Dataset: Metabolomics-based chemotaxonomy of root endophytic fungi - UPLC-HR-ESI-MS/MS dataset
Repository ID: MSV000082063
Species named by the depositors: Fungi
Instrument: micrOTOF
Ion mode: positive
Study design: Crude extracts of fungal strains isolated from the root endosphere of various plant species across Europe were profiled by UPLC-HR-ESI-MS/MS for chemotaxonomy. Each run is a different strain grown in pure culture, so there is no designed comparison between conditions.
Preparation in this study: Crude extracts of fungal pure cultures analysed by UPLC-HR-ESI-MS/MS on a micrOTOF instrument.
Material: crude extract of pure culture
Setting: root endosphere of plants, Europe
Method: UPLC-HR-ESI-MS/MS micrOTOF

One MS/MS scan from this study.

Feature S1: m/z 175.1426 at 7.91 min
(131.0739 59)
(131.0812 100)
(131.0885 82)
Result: Ion formula probably C8H19N2O2+. Some main peaks are unassigned, so the spectrum may be mixed.
